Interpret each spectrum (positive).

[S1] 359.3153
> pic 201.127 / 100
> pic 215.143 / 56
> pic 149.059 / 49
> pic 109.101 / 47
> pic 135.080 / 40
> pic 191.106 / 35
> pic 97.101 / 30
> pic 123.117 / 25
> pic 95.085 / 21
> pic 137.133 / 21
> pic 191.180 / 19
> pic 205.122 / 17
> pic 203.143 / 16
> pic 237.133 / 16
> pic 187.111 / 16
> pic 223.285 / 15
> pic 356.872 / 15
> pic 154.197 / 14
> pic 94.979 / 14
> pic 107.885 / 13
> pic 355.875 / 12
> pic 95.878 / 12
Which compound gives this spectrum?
Assigned ions: 137.133 C10H17+, 135.080 C9H11O+, 123.117 C9H15+, 109.101 C8H13+, 97.101 C7H13+, 95.085 C7H11+. Ion formula C21H43O4+; adduct and structure open. Elutes at 32.3 min.

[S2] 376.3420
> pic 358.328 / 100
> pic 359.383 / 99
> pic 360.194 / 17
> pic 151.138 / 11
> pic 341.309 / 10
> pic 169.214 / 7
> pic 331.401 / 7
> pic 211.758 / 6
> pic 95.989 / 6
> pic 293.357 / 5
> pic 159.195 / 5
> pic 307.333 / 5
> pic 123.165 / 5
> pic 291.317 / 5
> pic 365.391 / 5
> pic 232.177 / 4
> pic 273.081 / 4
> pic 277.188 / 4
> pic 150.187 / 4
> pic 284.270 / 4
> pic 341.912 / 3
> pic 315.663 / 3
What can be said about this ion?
Best ion formula, uncertain: C21H46NO4+. This ion alone may not settle the call. Elutes at 32.3 min.

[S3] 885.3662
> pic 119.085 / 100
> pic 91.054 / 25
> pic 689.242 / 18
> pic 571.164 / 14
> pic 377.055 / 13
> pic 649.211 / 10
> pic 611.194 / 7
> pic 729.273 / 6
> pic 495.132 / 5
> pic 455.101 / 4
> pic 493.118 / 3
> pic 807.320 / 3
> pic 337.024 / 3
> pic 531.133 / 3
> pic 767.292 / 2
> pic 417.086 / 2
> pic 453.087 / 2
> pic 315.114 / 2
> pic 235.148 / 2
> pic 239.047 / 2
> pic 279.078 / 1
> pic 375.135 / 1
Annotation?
Peaks explained: 377.055 C14H19O8P2+, 119.085 C9H11+, 91.054 C7H7+. Tentatively CC(C)(c1ccccc1)c1ccc(OP2(=O)OCC3(CO2)COP(=O)(Oc2ccc(C(C)(C)c4ccccc4)cc2C(C)(C)c2ccccc2)OC3)c(C(C)(C)c2ccccc2)c1 (C53H58O8P2, [M+H]+). Elutes at 32.3 min.
Structure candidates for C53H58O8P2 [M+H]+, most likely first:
58% CC(C)(c1ccccc1)c1ccc(OP2(=O)OCC3(CO2)COP(=O)(Oc2ccc(C(C)(C)c4ccccc4)cc2C(C)(C)c2ccccc2)OC3)c(C(C)(C)c2ccccc2)c1
42% none of these

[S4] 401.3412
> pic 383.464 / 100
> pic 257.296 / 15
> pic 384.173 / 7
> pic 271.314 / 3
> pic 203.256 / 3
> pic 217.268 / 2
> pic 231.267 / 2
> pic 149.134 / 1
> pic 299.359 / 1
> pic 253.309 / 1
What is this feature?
Ion formula C27H45O2+; adduct and structure open. This scan alone may not settle the call. Some main peaks are unassigned, so the spectrum may be mixed. Elutes at 32.3 min.

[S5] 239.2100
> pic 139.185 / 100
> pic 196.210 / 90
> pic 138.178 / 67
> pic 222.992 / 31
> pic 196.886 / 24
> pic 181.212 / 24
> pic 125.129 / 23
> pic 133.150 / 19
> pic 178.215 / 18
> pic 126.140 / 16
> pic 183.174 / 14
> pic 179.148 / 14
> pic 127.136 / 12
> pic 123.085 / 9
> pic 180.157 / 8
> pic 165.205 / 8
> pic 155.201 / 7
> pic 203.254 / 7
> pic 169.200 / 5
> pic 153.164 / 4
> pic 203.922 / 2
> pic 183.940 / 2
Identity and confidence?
Ion formula C14H27N2O+; adduct and structure open. This scan alone may not settle the call. Some main peaks are unassigned, so the spectrum may be mixed. Elutes at 32.4 min.

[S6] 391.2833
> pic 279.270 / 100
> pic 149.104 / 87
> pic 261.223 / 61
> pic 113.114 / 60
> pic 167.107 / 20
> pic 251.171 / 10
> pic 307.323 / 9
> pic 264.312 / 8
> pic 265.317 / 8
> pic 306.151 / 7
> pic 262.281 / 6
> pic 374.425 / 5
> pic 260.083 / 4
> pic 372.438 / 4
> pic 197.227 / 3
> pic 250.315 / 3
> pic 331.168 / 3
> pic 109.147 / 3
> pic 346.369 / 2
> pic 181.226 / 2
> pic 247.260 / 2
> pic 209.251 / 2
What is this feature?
Best ion formula, uncertain: C24H39O4+. This scan alone may not settle the call. Elutes at 32.5 min.

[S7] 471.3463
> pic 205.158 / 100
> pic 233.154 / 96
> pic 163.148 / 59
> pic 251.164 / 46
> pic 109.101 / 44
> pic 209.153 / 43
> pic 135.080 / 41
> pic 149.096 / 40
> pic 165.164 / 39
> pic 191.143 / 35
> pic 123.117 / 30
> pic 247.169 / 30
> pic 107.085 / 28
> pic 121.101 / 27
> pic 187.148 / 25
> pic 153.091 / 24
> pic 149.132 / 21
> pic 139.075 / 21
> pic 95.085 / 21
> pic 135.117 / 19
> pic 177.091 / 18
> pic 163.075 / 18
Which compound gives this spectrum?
Main product ions: 233.154 C15H21O2+, 205.158 C14H21O+. Likely formula C30H46O4 ([M+H]+, ion C30H47O4+). Elutes at 32.5 min.

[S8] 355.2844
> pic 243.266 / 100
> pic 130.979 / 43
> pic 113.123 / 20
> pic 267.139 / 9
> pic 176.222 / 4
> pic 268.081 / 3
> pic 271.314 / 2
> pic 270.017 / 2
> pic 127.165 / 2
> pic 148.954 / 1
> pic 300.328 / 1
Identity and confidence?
Best ion formula, uncertain: C21H39O4+. This scan alone may not settle the call. Elutes at 32.7 min.

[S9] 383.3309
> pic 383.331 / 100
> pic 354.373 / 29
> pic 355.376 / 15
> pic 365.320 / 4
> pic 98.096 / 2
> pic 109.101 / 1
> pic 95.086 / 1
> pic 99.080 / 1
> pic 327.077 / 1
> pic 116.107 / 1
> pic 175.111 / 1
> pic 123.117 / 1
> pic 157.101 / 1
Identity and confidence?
Neutral losses: H2O to 365.320. Best ion formula, uncertain: C27H43O+. This scan alone may not settle the call. Elutes at 32.7 min.

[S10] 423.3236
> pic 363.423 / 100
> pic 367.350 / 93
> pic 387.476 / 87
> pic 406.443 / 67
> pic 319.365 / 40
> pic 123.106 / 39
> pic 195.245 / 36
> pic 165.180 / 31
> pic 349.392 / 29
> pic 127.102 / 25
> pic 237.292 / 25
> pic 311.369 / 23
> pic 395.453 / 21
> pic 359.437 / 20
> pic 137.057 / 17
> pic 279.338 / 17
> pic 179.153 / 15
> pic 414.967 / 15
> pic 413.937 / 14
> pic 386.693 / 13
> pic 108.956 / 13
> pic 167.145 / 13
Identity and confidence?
Best ion formula, uncertain: C27H44NaO2+. This ion alone may not settle the call. Some main peaks are unassigned, so the spectrum may be mixed. Elutes at 32.7 min.

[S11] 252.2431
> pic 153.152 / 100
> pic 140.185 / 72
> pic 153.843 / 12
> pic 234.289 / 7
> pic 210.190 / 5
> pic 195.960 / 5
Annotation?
Likely formula C15H29N3 ([M+H]+, ion C15H30N3+). This scan alone may not settle the call. Elutes at 32.8 min.

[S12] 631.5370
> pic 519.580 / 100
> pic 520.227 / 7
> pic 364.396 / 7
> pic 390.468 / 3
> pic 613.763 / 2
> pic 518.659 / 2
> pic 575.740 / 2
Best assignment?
Reads as inorganic or metal-containing ion. Elutes at 32.9 min.

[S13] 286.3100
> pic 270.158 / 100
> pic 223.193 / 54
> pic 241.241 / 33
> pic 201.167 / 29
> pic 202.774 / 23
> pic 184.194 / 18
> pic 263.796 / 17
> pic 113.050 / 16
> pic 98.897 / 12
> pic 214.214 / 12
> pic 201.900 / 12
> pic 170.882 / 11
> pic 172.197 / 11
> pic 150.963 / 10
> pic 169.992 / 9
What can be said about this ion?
Best ion formula, uncertain: C18H40NO+. Some main peaks are unassigned, so the spectrum may be mixed. Elutes at 32.9 min.

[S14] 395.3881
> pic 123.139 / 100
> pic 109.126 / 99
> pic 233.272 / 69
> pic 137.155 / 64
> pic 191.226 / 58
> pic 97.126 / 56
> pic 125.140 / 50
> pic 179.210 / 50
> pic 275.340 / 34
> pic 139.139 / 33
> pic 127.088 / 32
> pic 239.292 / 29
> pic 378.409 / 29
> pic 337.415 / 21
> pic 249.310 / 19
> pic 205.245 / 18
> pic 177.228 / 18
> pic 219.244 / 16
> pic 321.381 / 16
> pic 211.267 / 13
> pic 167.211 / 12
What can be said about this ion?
Ion formula C26H51O2+; adduct and structure open. This scan alone may not settle the call. Some main peaks are unassigned, so the spectrum may be mixed. Elutes at 32.9 min.

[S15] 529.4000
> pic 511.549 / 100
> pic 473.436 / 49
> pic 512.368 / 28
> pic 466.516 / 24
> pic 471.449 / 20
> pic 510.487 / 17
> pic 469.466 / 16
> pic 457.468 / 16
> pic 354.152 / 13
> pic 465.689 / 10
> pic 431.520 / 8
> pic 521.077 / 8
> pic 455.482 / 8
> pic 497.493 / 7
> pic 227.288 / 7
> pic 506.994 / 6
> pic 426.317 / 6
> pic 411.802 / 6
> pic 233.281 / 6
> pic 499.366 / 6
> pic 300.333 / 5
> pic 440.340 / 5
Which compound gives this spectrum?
Best ion formula, uncertain: C32H53N2O4+. This ion alone may not settle the call. Some main peaks are unassigned, so the spectrum may be mixed. Elutes at 33.0 min.

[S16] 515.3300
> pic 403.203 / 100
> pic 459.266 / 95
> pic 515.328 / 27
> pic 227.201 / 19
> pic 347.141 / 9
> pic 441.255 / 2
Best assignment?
Likely formula C31H47O4P ([M+H]+, ion C31H48O4P+). This scan alone may not settle the call. Elutes at 33.1 min.

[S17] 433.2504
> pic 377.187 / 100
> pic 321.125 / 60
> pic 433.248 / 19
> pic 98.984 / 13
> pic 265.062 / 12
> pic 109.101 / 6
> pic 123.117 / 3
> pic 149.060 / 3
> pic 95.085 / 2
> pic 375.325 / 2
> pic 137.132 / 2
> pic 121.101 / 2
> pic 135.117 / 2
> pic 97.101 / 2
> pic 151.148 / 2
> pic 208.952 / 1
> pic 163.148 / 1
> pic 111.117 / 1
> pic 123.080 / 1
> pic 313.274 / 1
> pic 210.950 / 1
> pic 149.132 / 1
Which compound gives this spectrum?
Neutral losses: C4H8 to 377.187. Fragments: 377.187 C21H30O4P+, 321.125 C17H22O4P+, 265.062 C13H14O4P+, 98.984 H4O4P+. Likely formula C25H37O4P ([M+H]+, ion C25H38O4P+). Elutes at 33.1 min.

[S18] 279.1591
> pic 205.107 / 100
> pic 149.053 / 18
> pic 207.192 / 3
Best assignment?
Ion formula C16H23O4+; adduct and structure open. This scan alone may not settle the call. Some main peaks are unassigned, so the spectrum may be mixed. Elutes at 33.2 min.

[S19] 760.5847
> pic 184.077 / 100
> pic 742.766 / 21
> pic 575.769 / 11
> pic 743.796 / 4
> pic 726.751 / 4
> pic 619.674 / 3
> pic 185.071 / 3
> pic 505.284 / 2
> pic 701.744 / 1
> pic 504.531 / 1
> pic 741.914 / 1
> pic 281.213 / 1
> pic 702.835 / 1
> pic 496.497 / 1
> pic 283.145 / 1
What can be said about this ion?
Ion formula C42H83NO8P+; adduct and structure open. This scan alone may not settle the call. Elutes at 33.2 min.

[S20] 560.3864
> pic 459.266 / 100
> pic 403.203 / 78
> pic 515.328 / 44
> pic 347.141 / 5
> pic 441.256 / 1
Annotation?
Neutral losses: C2H7N to 515.328. Formula candidates: C33H55NO4P+ (score 0.16, explains 96%). Elutes at 33.2 min.

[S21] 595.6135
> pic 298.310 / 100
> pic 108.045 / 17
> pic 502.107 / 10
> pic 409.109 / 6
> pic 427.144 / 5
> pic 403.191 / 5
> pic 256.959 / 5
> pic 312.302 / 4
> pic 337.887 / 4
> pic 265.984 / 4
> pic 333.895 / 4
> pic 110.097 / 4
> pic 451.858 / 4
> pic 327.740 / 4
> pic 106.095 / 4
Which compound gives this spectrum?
Best ion formula, uncertain: C38H79N2O2+. This scan alone may not settle the call. Elutes at 33.3 min.

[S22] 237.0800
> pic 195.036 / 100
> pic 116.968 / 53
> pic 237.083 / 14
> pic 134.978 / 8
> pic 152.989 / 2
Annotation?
Best ion formula, uncertain: C10H13N4OS+. This scan alone may not settle the call. Some main peaks are unassigned, so the spectrum may be mixed. Elutes at 33.3 min.

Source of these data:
Source: Homo sapiens
Acquired on: LTQ Orbitrap Velos
Material: primary human airway epithelial cells
Method: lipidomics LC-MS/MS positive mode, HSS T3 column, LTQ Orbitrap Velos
Treatment: icMERS-CoV infection
Time: 48 h
Title: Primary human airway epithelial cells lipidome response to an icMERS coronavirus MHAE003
